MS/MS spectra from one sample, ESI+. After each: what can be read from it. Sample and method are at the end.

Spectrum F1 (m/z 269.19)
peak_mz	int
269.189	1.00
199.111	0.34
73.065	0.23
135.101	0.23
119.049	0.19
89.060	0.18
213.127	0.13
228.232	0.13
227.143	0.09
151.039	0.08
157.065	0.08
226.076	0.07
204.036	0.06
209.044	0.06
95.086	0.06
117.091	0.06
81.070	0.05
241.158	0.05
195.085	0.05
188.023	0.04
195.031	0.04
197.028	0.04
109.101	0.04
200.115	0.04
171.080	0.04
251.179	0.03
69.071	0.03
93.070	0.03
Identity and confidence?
The ion at 135.101 would be the monomer if this is a proton-bound dimer. Small ions: 171.080 C12H11O+, 135.101 C6H15O3+, 109.101 C8H13+, 95.086 C7H11+, 93.070 C7H9+. tR 40.0 min.

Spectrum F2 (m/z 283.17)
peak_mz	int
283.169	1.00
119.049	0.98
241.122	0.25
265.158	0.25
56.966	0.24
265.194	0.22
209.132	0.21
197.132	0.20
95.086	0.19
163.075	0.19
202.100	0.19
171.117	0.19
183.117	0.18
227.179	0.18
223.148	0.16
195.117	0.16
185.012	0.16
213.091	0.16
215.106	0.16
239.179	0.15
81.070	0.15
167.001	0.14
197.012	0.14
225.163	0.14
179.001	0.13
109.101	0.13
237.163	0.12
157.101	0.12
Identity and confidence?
Small ions: 171.117 C13H15+, 157.101 C12H13+, 109.101 C8H13+, 95.086 C7H11+. tR 40.0 min.

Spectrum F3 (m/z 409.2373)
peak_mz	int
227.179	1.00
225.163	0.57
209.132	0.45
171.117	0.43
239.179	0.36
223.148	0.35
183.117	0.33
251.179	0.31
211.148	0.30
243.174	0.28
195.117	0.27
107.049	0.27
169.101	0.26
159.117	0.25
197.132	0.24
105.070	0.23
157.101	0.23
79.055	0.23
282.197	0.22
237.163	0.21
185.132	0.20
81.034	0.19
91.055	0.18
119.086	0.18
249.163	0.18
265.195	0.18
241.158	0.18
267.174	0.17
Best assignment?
Small ions: 171.117 C13H15+, 169.101 C13H13+, 159.117 C12H15+, 157.101 C12H13+, 119.086 C9H11+, 107.049 C7H7O+, 105.070 C8H9+. tR 40.0 min.

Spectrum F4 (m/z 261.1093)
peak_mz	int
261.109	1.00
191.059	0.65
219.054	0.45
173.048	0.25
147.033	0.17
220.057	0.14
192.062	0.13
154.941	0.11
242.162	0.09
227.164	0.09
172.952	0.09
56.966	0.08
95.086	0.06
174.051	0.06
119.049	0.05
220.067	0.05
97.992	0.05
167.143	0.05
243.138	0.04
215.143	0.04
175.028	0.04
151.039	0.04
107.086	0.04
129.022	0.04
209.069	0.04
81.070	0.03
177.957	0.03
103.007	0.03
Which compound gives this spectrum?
Reads as calcium adduct ion (CaC10H23NO2S+). tR 40.0 min.

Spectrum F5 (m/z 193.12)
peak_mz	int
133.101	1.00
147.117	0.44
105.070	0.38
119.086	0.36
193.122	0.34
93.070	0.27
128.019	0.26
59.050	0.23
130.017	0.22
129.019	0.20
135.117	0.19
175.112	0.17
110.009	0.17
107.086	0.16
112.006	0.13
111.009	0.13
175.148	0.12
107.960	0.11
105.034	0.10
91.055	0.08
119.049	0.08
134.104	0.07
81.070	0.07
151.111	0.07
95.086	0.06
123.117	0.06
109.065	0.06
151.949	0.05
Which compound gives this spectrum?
Small ions: 151.111 C10H15O+, 123.117 C9H15+, 119.086 C9H11+, 95.086 C7H11+. tR 40.1 min.

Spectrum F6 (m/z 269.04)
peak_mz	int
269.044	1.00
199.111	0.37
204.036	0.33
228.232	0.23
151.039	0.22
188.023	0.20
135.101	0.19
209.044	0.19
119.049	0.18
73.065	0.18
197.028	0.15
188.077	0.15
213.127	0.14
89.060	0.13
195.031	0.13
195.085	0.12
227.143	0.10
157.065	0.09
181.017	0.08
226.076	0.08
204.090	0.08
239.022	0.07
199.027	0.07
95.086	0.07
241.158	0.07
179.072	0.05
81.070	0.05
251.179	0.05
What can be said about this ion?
No confident match or formula. tR 40.1 min.

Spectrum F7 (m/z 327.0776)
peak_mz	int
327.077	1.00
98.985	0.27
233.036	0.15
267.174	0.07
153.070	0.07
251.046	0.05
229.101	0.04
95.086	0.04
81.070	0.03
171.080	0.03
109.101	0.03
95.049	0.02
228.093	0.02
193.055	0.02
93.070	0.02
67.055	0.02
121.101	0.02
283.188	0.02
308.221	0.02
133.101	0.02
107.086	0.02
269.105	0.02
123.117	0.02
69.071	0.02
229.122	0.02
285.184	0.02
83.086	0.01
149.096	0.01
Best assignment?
Small ions: 123.117 C9H15+, 109.101 C8H13+, 107.086 C8H11+, 95.086 C7H11+, 95.049 C6H7O+, 93.070 C7H9+. tR 40.1 min.

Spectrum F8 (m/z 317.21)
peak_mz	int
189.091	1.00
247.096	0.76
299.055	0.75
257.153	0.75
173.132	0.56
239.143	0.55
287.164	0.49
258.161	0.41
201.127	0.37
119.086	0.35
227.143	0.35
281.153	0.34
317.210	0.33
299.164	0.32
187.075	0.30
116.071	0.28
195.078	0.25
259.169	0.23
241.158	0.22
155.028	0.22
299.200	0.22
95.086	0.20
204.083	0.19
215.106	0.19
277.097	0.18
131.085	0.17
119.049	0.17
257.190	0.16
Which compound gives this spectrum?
Small ions: 173.132 C13H17+, 131.085 C10H11+, 119.086 C9H11+, 116.071 C5H10NO2+, 95.086 C7H11+. tR 40.1 min.

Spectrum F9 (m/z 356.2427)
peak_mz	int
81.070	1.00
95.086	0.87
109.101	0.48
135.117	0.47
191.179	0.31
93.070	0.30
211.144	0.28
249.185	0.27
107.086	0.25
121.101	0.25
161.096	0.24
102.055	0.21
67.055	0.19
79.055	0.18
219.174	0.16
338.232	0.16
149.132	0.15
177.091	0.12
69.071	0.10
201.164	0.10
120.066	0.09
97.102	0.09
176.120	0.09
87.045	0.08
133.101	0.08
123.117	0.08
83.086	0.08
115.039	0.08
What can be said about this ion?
Small ions: 149.132 C11H17+, 135.117 C10H15+, 133.101 C10H13+, 123.117 C9H15+, 120.066 C4H10NO3+, 115.039 C5H7O3+, 109.101 C8H13+, 107.086 C8H11+, 102.055 C4H8NO2+. tR 40.1 min.

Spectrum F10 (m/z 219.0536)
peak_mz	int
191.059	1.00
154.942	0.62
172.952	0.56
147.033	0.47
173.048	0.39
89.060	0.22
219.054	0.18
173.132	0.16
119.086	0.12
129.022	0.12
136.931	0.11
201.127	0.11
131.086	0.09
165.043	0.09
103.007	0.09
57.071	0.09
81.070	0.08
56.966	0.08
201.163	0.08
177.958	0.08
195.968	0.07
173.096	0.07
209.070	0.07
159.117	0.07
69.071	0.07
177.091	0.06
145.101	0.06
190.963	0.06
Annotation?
No confident match or formula. tR 40.1 min.

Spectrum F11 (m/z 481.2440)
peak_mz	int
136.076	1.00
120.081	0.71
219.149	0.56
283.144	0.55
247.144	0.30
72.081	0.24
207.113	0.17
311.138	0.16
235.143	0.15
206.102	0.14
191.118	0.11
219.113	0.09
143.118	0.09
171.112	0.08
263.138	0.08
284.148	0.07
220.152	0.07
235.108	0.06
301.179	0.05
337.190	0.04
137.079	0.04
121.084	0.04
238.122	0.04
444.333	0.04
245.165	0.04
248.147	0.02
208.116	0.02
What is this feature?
Small ions: 171.112 C8H15N2O2+, 143.118 C7H15N2O+, 136.076 C8H10NO+, 120.081 C8H10N+. tR 40.1 min.

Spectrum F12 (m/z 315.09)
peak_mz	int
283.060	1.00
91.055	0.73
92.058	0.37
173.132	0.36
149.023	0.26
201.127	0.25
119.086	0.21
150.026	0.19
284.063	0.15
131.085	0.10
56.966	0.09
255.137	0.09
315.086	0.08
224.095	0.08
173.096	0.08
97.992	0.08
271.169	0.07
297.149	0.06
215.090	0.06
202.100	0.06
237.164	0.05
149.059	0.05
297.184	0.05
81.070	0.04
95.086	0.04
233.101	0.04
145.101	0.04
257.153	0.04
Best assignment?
Small ions: 173.132 C13H17+, 131.085 C10H11+, 119.086 C9H11+. tR 40.1 min.

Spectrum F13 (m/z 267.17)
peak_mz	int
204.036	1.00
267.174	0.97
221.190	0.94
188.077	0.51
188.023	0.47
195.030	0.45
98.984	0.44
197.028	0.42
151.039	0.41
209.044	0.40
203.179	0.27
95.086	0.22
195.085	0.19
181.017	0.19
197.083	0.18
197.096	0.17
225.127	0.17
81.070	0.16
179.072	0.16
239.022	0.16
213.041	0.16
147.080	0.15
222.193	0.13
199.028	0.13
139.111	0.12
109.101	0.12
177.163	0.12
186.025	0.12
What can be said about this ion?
Small ions: 139.111 C9H15O+, 109.101 C8H13+, 95.086 C7H11+. tR 40.1 min.

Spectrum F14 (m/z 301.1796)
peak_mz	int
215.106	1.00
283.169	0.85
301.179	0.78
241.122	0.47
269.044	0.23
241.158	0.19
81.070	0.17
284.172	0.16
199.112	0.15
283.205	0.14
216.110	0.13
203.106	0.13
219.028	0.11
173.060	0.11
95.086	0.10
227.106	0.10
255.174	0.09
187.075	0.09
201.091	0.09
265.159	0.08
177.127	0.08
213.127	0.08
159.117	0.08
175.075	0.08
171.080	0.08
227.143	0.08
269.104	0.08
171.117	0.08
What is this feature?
Small ions: 171.117 C13H15+, 159.117 C12H15+. tR 40.2 min.

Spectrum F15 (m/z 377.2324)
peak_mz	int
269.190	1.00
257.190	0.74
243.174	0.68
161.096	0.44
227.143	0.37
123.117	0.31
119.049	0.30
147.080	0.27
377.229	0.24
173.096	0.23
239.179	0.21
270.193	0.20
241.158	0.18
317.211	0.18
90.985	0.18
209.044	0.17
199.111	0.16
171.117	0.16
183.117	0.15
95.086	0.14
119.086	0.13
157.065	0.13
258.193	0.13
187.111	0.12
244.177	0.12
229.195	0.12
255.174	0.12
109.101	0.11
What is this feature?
Small ions: 171.117 C13H15+, 123.117 C9H15+, 119.086 C9H11+, 109.101 C8H13+. tR 40.2 min.

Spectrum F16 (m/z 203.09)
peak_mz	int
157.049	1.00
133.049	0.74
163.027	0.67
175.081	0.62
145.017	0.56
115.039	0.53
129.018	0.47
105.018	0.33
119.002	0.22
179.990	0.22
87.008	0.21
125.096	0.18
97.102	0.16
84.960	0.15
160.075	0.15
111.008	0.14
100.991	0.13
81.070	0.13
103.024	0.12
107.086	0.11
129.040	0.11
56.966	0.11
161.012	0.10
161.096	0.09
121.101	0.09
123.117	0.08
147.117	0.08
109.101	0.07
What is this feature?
Small ions: 157.049 C7H9O4+, 133.049 C5H9O4+, 129.018 C5H5O4+, 125.096 C8H13O+, 115.039 C5H7O3+, 105.018 C3H5O4+, 97.102 C7H13+. tR 40.2 min.

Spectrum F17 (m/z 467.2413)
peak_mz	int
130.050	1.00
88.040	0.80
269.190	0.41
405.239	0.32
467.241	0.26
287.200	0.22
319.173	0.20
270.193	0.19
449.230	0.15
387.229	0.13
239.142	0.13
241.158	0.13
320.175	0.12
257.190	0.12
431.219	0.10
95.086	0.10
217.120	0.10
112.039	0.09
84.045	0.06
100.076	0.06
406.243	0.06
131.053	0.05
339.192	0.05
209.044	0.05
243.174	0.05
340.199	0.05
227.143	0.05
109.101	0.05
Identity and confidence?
Small ions: 130.050 C5H8NO3+, 112.039 C5H6NO2+, 100.076 C5H10NO+, 95.086 C7H11+. tR 40.2 min.

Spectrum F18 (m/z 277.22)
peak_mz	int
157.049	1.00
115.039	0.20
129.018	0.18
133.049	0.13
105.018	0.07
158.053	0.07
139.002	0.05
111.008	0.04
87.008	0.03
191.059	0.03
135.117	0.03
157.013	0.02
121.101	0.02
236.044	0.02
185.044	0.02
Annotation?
No annotation. tR 40.2 min.

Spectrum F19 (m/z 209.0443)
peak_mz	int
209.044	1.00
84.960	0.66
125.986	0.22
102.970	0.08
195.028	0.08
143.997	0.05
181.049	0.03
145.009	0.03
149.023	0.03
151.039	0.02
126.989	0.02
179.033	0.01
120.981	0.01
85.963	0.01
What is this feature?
Reads as inorganic or metal-containing ion. tR 40.2 min.

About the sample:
Source: Aspergillus wentii
Instrument: Q Exactive
Title: FAC-MS A terreus
Repository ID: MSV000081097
